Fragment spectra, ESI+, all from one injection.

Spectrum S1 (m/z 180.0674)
peak 135.056 I=12; peak 131.996 I=12; peak 105.035 I=100 [C7H5O+ (loss of C2H5NO2)]
Identity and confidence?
Tentative composition C9H10NO3+. RT = 298 s CE 20.

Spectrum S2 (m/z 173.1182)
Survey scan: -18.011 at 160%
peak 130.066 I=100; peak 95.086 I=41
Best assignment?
Tentative composition C9H17O3+. This scan alone may not settle the call. Much of the strong signal is not assigned to this ion. RT = 298 s CE 20.

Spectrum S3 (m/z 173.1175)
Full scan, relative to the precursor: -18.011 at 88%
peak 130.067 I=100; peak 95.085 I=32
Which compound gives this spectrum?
Tentative composition C9H17O3+. This scan alone may not settle the call. Much of the strong signal is not assigned to this ion. RT = 300 s CE 20.

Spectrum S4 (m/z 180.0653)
peak 135.058 I=10; peak 105.034 I=100 [C7H5O+ (loss of C2H5NO2)]
Identity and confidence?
Ion formula C9H10NO3+; adduct and structure open. RT = 301 s CE 20.

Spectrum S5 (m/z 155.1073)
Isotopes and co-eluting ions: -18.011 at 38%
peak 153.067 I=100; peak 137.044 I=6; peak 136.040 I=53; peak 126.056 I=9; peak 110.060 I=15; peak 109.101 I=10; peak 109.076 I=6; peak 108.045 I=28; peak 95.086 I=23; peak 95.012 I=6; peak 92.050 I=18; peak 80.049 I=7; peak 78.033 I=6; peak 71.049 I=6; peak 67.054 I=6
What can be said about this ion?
Tentative composition C9H15O2+. This ion alone may not settle the call. Much of the strong signal is not assigned to this ion. RT = 303 s CE 20.

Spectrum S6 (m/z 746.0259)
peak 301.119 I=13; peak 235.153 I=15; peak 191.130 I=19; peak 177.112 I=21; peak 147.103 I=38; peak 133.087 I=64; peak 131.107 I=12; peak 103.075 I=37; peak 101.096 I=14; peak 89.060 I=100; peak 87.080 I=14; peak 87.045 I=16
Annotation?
Small ions: 89.060 C4H9O2+, 87.045 C4H7O2+. Often a marker: 89.060 (polyethylene glycol unit); isomers are possible. The spectrum may be mixed. RT = 304 s CE 20.

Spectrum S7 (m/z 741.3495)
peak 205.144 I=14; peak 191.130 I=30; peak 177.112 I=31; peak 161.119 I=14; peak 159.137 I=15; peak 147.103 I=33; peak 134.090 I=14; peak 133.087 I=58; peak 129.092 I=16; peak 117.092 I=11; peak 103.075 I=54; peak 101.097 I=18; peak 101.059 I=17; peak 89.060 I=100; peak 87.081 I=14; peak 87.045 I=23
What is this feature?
Small ions: 89.060 C4H9O2+, 87.045 C4H7O2+. Often a marker: 89.060 (polyethylene glycol unit); isomers are possible. Tentative formulas, best first: C40H53O13+, score 0.22. The spectrum may be mixed. RT = 311 s CE 20.

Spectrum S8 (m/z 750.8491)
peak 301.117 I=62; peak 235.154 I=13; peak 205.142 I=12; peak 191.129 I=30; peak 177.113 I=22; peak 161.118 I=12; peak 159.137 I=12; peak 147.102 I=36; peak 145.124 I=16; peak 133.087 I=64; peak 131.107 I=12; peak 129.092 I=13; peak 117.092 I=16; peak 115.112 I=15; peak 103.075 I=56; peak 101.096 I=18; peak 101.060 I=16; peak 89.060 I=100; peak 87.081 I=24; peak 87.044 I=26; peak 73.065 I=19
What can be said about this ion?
Small ions: 89.060 C4H9O2+, 87.044 C4H7O2+. Often a marker: 89.060 (polyethylene glycol unit); isomers are possible. The spectrum may be mixed. RT = 313 s CE 20.

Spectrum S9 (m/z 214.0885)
peak 151.100 I=100; peak 136.076 I=69 [C8H10NO+ (loss of C2H6OS)]; peak 121.089 I=22
Annotation?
Ion C10H16NO2S+, likely [M+H]+ of C10H15NO2S; structure open. RT = 317 s CE 20.
Structure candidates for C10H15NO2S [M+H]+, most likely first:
- 4-methoxy-3,5-dimethyl-2-(methylsulfinylmethyl)pyridine, COc1c(C)cnc(CS(C)=O)c1C, p=45%
- not listed, p=55%

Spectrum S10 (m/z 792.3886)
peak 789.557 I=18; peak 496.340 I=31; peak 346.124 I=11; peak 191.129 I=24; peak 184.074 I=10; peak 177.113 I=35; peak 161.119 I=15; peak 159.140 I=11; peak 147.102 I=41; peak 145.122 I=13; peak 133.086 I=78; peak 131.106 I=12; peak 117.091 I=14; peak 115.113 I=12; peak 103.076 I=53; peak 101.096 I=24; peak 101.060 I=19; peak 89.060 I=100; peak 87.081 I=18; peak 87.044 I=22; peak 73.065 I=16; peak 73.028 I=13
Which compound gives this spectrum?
Small ions: 159.140 C9H19O2+, 89.060 C4H9O2+, 87.044 C4H7O2+, 73.028 C3H5O2+. Often a marker: 89.060 (polyethylene glycol unit); isomers are possible. The spectrum may be mixed. RT = 320 s CE 20.

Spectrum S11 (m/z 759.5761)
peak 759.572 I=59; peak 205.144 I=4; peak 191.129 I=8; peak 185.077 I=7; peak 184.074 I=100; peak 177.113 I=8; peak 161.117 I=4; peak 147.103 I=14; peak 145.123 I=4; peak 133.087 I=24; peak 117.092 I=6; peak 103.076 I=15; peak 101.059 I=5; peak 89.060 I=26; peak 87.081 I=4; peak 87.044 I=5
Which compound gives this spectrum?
Probably PC 34:2, C42H80NO8P, as [M+H]+. What was isolated is the M+1 isotope of that ion. The spectrum may be mixed. RT = 327 s CE 20.

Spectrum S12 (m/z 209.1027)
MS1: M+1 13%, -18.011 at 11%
peak 103.041 I=100 [C4H7O3+]; peak 87.045 I=74 [C4H7O2+]
Which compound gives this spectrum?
Ion formula C8H17O6+; adduct and structure open. RT = 330 s CE 20.

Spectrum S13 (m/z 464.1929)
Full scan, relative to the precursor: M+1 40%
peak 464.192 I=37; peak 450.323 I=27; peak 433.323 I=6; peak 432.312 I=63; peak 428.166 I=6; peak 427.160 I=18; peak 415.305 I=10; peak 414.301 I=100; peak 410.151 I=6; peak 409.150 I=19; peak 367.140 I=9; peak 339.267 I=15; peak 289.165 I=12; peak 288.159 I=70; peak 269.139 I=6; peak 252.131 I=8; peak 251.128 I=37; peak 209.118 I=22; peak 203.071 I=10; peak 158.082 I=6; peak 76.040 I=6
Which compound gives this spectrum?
Losses from the precursor: C6H8O6 to 288.159. Small ions: 76.040 C2H6NO2+. RT = 330 s CE 20.

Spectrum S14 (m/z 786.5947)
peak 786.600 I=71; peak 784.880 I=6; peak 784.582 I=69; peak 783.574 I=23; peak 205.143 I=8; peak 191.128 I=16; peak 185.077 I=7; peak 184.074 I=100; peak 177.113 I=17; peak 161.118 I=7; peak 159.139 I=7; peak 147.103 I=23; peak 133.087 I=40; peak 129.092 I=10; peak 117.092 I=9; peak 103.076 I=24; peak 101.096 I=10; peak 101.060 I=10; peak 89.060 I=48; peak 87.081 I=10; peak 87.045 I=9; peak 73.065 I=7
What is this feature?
Small ions: 89.060 C4H9O2+, 87.045 C4H7O2+. Often a marker: 89.060 (polyethylene glycol unit); isomers are possible. The spectrum may be mixed. RT = 331 s CE 20.

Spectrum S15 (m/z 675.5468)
peak 675.547 I=43 [precursor]; peak 673.533 I=9; peak 191.130 I=8; peak 185.078 I=6; peak 184.074 I=100 [C5H15NO4P+]; peak 177.113 I=6; peak 147.103 I=9 [C7H15O3+]; peak 133.087 I=23; peak 103.076 I=9 [C5H11O2+]; peak 89.060 I=23
What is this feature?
Probably SM 32:1;O2, C37H75N2O6P, as [M+H]+. The spectrum may be mixed. RT = 334 s CE 20.

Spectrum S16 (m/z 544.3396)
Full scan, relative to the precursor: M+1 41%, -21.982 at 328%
peak 544.342 I=100 [precursor]; peak 542.327 I=15; peak 526.328 I=5 [C28H49NO6P+ (loss of H2O)]; peak 185.077 I=5; peak 184.074 I=80 [C5H15NO4P+]; peak 105.111 I=4; peak 104.107 I=66 [C5H14NO+]; peak 86.097 I=3 [C5H12N+]
Best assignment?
Probably LPC 20:4, C28H50NO7P, as [M+H]+. RT = 336 s CE 20.

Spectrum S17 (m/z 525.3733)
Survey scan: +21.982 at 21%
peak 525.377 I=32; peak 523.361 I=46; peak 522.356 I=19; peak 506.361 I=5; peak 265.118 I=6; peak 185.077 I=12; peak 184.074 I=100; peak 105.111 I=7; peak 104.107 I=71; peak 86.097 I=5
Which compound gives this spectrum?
Ion formula C26H55NO7P+; adduct and structure open. What was isolated is the M+1 isotope of that ion. RT = 336 s CE 20.

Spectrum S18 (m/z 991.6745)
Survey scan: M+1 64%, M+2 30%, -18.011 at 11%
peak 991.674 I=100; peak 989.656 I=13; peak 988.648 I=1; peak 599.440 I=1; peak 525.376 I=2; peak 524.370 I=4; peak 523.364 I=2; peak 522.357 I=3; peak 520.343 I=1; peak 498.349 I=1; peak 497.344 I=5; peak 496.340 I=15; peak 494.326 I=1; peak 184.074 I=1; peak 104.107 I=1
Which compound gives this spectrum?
Tentative composition C48H101N2O14P2+. RT = 337 s CE 20.

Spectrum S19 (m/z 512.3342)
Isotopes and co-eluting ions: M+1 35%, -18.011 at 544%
peak 512.336 I=100 [precursor]; peak 510.357 I=49; peak 494.330 I=4 [C24H49NO7P+ (loss of H2O)]; peak 492.346 I=3; peak 185.078 I=5; peak 184.074 I=68 [C5H15NO4P+]; peak 104.107 I=66 [C5H14NO+]; peak 86.097 I=3 [C5H12N+]
What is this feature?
Tentatively the lipid LPC 16:0;O (C24H50NO8P, [M+H]+). RT = 343 s CE 20.

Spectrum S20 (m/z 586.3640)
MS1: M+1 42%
peak 586.361 I=32 [precursor]; peak 533.308 I=15 [C30H45O8+ (loss of 2 H2O + NH3)]; peak 375.290 I=16 [C24H39O3+]; peak 373.272 I=14 [C24H37O3+]; peak 358.280 I=20 [C23H36NO2+]; peak 357.279 I=100 [C24H37O2+]; peak 355.267 I=14
Annotation?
Ion C30H52NO10+, likely [M+NH4]+ of C30H48O10; structure open. RT = 345 s CE 20.
Structure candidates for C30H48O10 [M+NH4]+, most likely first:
- CC(CCC(=O)O)C1CCC2C3C(O)CC4CC(OC5OC(C(=O)O)C(O)C(O)C5O)CCC4(C)C3CCC12C, p=18%
- hyodeoxycholate 6-O-(beta-glucuronate), CC(CCC(=O)O)C1CCC2C3CC(OC4OC(C(=O)O)C(O)C(O)C4O)C4CC(O)CCC4(C)C3CCC12C, p=14%
- chenodeoxycholoyl-24-O-(beta-glucuronate), CC(CCC(=O)OC1OC(C(=O)O)C(O)C(O)C1O)C1CCC2C3C(O)CC4CC(O)CCC4(C)C3CCC12C, p=11%
- deoxycholic acid 3-glucuronide, CC(CCC(=O)O)C1CCC2C3CCC4CC(OC5OC(C(=O)O)C(O)C(O)C5O)CCC4(C)C3CC(O)C12C, p=9%
- not listed, p=48%

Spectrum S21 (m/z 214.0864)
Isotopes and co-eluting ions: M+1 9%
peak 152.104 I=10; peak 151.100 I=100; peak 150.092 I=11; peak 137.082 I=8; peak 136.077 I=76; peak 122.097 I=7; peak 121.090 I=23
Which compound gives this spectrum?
Tentative formulas, best first: C10H13FNO3+, score 0.10. RT = 348 s CE 20.

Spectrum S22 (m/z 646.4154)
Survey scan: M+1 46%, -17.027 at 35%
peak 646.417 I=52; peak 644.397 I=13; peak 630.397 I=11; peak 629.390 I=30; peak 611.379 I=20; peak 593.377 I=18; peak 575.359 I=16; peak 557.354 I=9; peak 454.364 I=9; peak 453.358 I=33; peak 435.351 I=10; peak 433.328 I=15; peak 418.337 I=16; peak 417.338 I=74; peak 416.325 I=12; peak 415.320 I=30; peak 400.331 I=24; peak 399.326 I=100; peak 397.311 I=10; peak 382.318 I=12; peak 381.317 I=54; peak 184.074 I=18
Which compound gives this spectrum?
Ion C33H60NO11+, likely [M+NH4]+ of C33H56O11; structure open. RT = 353 s CE 20.

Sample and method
Organism or sample type: Homo sapiens
MS platform: Bruker Impact II QqTOF
Sample: method: HILIC; SeQuant ZIC-pHILIC Column; Bruker Impact II QqTOF; clinical group: compensated NAFLD-related cirrhosis; material: serum; chromatography: HILIC; SeQuant ZIC-pHILIC Column
Project: Cirrhosis-related metabolomics study
Accession: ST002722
